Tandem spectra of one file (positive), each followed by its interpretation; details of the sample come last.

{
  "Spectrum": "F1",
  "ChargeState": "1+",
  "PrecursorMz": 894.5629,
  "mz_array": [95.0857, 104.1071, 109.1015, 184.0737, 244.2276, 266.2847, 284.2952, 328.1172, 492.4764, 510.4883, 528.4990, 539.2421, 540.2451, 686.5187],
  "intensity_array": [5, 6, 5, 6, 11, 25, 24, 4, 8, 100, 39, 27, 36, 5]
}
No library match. No formula scored well. Fragments with one fitting formula: 104.1071 C5H14NO+, 95.0857 C7H11+. Eluted at 492 s.

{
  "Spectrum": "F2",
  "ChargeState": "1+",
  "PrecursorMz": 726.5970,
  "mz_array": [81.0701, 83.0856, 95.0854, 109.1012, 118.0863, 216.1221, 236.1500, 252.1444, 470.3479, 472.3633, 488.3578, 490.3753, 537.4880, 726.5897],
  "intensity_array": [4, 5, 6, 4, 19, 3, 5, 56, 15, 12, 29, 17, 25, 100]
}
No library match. No formula scored well. Fragments with one fitting formula: 118.0863 C5H12NO2+, 109.1012 C8H13+, 95.0854 C7H11+, 83.0856 C6H11+, 81.0701 C6H9+. Eluted at 495 s.

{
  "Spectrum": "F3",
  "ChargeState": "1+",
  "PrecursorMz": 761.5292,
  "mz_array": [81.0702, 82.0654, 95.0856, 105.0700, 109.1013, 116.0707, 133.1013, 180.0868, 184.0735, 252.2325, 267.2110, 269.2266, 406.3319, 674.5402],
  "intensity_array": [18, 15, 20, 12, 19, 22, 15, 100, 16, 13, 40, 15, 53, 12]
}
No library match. No formula scored well. Fragments with one fitting formula: 133.1013 C10H13+, 116.0707 C5H10NO2+, 109.1013 C8H13+, 105.0700 C8H9+, 95.0856 C7H11+, 82.0654 C5H8N+, 81.0702 C6H9+. Eluted at 496 s.

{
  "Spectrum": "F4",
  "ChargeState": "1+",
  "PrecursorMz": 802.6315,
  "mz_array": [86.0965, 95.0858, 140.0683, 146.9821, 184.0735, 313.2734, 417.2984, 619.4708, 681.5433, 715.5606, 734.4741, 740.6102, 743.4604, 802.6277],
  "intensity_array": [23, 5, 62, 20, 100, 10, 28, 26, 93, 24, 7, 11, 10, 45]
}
A weak lead: PC 37:1, C45H88NO8P, [M+H]+. (p = 0.53). Eluted at 499 s.

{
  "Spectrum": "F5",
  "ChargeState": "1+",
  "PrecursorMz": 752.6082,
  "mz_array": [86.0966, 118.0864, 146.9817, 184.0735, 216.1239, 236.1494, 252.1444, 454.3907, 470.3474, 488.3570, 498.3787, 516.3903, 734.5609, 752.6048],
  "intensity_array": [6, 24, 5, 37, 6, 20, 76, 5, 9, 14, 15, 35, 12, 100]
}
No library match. No formula scored well. Fragments with one fitting formula: 118.0864 C5H12NO2+, 86.0966 C5H12N+. Eluted at 500 s.

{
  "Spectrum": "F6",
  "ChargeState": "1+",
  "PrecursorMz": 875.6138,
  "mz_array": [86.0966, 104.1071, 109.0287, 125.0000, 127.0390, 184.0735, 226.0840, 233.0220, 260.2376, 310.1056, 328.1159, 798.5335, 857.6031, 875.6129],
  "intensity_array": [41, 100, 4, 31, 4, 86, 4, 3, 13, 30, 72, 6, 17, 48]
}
Ion formula probably C46H88N2O11P+. (p = 0.88). Eluted at 501 s.

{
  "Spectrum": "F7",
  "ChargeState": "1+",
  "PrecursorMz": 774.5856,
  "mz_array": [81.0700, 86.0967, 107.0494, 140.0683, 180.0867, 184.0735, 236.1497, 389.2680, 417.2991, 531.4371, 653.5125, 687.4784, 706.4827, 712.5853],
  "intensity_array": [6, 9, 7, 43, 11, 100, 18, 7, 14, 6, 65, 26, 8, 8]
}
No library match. No formula scored well. Fragments with one fitting formula: 107.0494 C7H7O+, 86.0967 C5H12N+, 81.0700 C6H9+. Eluted at 502 s.

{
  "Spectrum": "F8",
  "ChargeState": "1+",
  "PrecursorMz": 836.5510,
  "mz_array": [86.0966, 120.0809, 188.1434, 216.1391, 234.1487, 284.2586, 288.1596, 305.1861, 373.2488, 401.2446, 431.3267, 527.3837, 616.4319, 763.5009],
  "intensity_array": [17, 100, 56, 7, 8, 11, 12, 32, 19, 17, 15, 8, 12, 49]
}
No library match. No formula scored well. Fragments with one fitting formula: 120.0809 C8H10N+, 86.0966 C5H12N+. Eluted at 502 s.

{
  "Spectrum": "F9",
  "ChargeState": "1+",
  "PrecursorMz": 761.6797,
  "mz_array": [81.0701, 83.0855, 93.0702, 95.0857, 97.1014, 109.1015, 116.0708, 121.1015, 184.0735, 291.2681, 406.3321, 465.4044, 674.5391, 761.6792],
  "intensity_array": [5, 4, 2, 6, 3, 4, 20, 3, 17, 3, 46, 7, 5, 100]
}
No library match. No formula scored well. Fragments with one fitting formula: 121.1015 C9H13+, 116.0708 C5H10NO2+, 109.1015 C8H13+, 97.1014 C7H13+, 95.0857 C7H11+, 93.0702 C7H9+, 83.0855 C6H11+, 81.0701 C6H9+. Eluted at 504 s.

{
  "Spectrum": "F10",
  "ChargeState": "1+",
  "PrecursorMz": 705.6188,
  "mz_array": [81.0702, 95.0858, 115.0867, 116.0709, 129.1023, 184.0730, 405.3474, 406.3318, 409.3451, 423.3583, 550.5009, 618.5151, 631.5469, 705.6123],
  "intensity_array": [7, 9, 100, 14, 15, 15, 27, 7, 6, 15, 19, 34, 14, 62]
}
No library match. No formula scored well. Fragments with one fitting formula: 129.1023 C6H13N2O+, 116.0709 C5H10NO2+, 115.0867 C5H11N2O+, 95.0858 C7H11+, 81.0702 C6H9+. Eluted at 513 s.

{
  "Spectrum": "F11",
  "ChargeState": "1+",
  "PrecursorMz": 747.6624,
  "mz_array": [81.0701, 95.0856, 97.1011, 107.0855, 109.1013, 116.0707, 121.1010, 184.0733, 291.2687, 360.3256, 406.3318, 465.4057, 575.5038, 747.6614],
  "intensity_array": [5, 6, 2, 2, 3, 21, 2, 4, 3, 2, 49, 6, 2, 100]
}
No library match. Tentative formulas, best first: C46H87N2O5+ 0.49. Fragments with one fitting formula: 116.0707 C5H10NO2+, 109.1013 C8H13+, 95.0856 C7H11+, 81.0701 C6H9+. Eluted at 524 s.

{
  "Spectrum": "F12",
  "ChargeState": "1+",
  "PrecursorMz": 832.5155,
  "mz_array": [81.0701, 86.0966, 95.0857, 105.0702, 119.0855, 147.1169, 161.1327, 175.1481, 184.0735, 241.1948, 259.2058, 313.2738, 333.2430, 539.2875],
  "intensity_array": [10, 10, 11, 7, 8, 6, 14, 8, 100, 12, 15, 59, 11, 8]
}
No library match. No formula scored well. Fragments with one fitting formula: 161.1327 C12H17+, 147.1169 C11H15+, 119.0855 C9H11+, 105.0702 C8H9+, 95.0857 C7H11+, 86.0966 C5H12N+, 81.0701 C6H9+. Eluted at 531 s.

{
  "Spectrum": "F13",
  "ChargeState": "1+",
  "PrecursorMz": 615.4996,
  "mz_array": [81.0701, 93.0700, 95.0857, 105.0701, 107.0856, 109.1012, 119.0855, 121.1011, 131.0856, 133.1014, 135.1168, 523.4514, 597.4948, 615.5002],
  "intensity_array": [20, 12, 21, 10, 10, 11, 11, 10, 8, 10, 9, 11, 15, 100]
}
Ion formula probably C39H67O5+. (p = 0.83). Eluted at 536 s.

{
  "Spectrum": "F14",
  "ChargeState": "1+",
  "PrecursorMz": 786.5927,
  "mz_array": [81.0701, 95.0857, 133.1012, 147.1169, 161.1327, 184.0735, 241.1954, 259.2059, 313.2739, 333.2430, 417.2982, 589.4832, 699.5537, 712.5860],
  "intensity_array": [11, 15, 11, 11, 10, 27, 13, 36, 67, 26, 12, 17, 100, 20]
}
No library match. No formula scored well. Fragments with one fitting formula: 161.1327 C12H17+, 147.1169 C11H15+, 133.1012 C10H13+, 95.0857 C7H11+, 81.0701 C6H9+. Eluted at 538 s.

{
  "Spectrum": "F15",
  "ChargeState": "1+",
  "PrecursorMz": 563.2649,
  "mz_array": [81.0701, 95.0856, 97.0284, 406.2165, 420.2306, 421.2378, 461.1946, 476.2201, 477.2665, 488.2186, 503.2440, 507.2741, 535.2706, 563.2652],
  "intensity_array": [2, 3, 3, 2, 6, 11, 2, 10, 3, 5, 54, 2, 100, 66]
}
Ion formula probably C34H35N4O4+. Likely class: Tetrapyrroles and derivatives. (p = 0.82). Eluted at 538 s.
Structure candidates for C34H34N4O4 [M+H]+, most likely first: C=CC1=C(C)c2cc3[nH]c(cc4nc(cc5[nH]c(cc1n2)c(C)c5CCC(=O)O)C(CCOC=O)=C4C)c(C)c3C=C 17%; something else 83%

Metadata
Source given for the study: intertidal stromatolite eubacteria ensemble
Mass spectrometer: Q Exactive
Preparation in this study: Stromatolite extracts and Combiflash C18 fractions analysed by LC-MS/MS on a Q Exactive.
Material: stromatolite
Setting: intertidal pool
Flag: 7
Project: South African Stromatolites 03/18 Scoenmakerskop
